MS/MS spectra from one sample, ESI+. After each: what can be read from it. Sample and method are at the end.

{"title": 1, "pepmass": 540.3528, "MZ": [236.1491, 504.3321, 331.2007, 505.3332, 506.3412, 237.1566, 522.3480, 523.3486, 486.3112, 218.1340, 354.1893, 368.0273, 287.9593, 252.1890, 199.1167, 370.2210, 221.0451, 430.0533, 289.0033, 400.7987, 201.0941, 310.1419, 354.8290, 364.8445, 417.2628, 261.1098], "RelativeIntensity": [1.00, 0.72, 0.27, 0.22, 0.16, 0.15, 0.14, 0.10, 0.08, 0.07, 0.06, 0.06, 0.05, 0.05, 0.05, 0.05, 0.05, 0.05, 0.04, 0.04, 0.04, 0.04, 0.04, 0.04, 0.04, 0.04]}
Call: Mass differences fit 2 H2O to 504.3321. Ion formula probably C29H50NO8+. This scan alone may not settle the call. Confidence 0.83. Eluted at 277 s.

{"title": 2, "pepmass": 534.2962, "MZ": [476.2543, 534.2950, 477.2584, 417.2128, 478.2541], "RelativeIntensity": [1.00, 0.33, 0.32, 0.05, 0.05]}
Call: Ion formula probably C31H40N3O5+. Confidence 0.50. Eluted at 278 s.

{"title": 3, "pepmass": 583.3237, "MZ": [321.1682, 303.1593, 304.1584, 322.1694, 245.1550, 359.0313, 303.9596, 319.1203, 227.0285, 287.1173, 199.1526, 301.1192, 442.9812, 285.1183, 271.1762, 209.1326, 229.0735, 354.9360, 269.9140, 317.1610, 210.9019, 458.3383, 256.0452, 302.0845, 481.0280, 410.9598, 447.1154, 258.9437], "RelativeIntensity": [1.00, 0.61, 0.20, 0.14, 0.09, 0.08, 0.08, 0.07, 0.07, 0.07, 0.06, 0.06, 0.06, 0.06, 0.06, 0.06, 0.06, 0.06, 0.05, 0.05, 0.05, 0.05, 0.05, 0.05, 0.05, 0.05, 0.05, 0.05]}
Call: Ion formula C32H48NaO8+; adduct and structure open. This scan alone may not settle the call. Confidence 0.93. Eluted at 266 s.

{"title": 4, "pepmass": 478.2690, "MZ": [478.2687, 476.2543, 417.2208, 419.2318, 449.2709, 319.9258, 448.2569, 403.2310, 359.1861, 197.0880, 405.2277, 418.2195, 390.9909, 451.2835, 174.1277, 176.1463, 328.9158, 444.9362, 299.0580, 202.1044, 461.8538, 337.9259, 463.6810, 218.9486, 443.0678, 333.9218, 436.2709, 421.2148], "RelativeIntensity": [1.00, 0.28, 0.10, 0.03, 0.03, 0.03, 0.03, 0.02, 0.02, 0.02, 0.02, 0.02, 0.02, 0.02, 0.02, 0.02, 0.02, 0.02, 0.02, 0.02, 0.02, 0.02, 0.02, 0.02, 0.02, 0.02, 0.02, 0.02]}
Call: Peaks explained: 448.2569 C27H34N3O3+, 419.2318 C26H31N2O3+, 174.1277 C12H16N+. Ion formula probably C28H36N3O4+. Eluted at 262 s.

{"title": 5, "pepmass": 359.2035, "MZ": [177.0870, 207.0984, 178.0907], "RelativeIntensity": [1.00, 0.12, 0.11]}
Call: [M+H-H2O]+ of C14H28N6O6; a weak lead is COCN(CO)c1nc(N(COC)COC)nc(N(COC)COC)n1 or something close to it. This ion alone may not settle the call. Confidence 0.52. Eluted at 266 s.

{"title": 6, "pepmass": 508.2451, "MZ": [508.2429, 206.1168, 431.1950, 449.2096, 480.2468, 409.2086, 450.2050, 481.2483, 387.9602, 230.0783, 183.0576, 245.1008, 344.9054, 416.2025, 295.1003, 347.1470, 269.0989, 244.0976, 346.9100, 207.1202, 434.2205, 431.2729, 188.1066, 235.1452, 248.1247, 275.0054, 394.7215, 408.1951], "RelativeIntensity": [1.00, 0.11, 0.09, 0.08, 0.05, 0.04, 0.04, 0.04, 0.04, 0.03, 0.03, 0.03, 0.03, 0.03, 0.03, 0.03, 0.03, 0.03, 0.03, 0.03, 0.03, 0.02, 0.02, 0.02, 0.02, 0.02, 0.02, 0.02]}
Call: Ion formula probably C28H34N3O6+. This scan alone may not settle the call. Eluted at 275 s.

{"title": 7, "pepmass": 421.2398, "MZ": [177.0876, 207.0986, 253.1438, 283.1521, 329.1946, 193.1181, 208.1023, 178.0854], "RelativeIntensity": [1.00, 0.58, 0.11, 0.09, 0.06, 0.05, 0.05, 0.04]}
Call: Assigned ions: 207.0986 C8H11N6O+, 193.1181 C7H17N2O4+, 178.0854 C10H12NO2+. Likely COCOCN(COC)c1nc(N(COC)COC)nc(N(COC)COC)n1 (C16H32N6O7, [M+H]+). Confidence 0.75. Eluted at 276 s.
Structure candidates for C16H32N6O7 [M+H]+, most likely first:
  COCOCN(COC)c1nc(N(COC)COC)nc(N(COC)COC)n1 (0.75)
  something else (0.25)

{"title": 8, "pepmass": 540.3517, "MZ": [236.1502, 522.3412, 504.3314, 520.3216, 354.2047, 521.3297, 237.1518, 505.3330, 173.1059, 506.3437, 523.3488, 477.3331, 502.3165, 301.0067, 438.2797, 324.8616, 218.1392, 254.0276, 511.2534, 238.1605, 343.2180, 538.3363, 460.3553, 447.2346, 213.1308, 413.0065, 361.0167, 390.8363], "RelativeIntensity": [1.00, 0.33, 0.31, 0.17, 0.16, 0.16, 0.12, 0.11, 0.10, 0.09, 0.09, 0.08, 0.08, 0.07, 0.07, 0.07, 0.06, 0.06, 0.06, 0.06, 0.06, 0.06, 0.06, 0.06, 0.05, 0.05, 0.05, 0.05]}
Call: Mass differences fit H2O to 522.3412, 2 H2O to 504.3314. Ion formula probably C29H50NO8+. Eluted at 289 s.

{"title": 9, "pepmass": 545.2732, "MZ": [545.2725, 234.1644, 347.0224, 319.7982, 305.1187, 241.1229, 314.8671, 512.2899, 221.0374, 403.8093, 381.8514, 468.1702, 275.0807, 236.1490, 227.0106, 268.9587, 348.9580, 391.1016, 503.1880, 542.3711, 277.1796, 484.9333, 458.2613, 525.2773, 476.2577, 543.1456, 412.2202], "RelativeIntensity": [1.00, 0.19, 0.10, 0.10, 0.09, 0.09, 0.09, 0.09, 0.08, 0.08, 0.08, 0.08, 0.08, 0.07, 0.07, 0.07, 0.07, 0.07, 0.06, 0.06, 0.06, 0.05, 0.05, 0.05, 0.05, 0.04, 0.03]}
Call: Ion formula probably C29H38N4NaO5+. This ion alone may not settle the call. Eluted at 335 s.

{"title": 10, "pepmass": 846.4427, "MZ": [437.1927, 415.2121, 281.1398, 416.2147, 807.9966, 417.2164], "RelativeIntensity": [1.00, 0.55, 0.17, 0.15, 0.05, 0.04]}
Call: Ion formula probably C48H64NO12+. This ion alone may not settle the call. Eluted at 349 s.

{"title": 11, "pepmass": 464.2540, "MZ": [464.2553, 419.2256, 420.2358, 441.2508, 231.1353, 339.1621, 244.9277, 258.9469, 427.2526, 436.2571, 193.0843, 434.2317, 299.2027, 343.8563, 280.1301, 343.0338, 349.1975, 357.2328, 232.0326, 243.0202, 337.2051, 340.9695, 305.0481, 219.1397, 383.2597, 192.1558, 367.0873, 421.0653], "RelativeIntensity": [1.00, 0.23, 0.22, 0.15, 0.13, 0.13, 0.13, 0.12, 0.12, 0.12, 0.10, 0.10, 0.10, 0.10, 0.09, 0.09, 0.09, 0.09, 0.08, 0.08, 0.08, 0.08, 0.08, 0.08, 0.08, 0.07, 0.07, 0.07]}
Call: Ion formula probably C27H34N3O4+. This scan alone may not settle the call. Eluted at 230 s.

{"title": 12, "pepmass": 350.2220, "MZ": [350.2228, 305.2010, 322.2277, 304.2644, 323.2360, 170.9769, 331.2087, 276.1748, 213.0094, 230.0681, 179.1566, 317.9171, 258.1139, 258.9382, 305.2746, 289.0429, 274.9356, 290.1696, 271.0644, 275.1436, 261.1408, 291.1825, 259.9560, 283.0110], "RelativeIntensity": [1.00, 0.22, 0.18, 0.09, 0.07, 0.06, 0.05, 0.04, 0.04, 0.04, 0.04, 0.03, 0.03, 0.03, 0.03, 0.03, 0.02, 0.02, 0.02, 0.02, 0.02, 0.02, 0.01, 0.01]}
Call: Mass differences fit CO to 322.2277, CH3NO to 305.2010. Main product ions: 322.2277 C21H28N3+, 305.2010 C21H25N2+. C22H28N3O+; most likely C22H27N3O as [M+H]+. No structure assigned. Eluted at 214 s.

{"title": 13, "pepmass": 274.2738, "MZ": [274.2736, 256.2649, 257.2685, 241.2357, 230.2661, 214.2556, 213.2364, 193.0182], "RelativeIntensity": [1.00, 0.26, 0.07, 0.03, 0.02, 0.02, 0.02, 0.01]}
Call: Ion formula C16H36NO2+; adduct and structure open. This scan alone may not settle the call. Eluted at 319 s.

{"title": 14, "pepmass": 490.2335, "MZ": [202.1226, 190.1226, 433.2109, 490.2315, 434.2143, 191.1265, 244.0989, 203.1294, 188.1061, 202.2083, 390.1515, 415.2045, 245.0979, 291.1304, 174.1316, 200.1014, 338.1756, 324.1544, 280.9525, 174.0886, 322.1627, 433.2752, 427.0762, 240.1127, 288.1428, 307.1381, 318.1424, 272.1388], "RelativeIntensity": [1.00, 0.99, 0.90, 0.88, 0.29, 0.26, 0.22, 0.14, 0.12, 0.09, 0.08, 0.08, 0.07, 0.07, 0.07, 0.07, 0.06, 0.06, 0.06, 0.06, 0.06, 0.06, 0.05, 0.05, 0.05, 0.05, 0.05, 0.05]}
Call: Ion formula probably C28H32N3O5+. This ion alone may not settle the call. Confidence 0.54. Eluted at 300 s.

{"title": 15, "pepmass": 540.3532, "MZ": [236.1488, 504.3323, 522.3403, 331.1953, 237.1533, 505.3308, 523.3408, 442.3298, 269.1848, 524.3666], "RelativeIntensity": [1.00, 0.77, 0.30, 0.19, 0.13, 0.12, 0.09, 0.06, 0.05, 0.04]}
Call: Mass differences fit 2 H2O to 504.3323. Main product ions: 504.3323 C29H46NO6+, 236.1488 C10H22NO5+. Ion formula probably C29H50NO8+. Confidence 0.67. Eluted at 285 s.

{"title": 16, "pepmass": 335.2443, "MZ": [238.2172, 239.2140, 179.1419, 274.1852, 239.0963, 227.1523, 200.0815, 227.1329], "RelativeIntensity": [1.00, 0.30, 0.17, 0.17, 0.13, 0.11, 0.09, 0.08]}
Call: Ion formula probably C18H31N4O2+. This ion alone may not settle the call. Confidence 0.61. Eluted at 307 s.

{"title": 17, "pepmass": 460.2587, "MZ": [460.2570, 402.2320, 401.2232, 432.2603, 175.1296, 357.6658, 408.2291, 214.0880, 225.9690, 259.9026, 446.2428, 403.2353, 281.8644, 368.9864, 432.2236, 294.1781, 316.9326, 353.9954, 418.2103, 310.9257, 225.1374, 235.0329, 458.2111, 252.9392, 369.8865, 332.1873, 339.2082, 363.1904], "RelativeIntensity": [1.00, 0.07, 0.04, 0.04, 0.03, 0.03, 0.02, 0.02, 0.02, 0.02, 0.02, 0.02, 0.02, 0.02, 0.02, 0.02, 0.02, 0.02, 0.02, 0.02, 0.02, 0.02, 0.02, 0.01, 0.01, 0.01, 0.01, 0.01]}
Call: Mass differences fit C3H6 to 418.2103. Peaks explained: 446.2428 C27H32N3O3+, 418.2103 C25H28N3O3+, 408.2291 C24H30N3O3+, 401.2232 C26H29N2O2+. Ion formula probably C28H34N3O3+. Eluted at 261 s.

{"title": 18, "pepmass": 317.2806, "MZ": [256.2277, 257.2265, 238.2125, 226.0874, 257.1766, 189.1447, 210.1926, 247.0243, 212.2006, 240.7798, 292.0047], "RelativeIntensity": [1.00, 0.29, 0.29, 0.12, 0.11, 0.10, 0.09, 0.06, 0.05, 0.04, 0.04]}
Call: Peaks explained: 256.2277 C15H30NO2+, 212.2006 C13H26NO+. Ion formula probably C17H37N2O3+. Confidence 0.51. Eluted at 300 s.
Structure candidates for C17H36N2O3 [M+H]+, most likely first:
  C[N+](C)([O-])CCCNC(=O)CCCCCCCCCCCO (in silico) (0.10)
  something else (0.90)

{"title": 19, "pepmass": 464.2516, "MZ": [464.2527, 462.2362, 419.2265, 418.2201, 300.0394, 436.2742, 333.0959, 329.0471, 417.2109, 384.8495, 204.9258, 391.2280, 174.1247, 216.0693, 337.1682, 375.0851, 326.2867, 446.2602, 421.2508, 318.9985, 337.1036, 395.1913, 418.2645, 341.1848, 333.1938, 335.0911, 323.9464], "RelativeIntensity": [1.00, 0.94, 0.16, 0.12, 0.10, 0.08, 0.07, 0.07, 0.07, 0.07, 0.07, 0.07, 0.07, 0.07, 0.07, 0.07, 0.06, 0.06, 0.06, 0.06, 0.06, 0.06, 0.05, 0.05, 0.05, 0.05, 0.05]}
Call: Ion formula probably C27H34N3O4+. This scan alone may not settle the call. Eluted at 248 s.

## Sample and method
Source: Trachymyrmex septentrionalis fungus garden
Mass spectrometer: maXis
Method: C18 reversed phase, ESI, maXis Q-TOF
Extract: dichloromethane/methanol
Material: fungus garden
Title: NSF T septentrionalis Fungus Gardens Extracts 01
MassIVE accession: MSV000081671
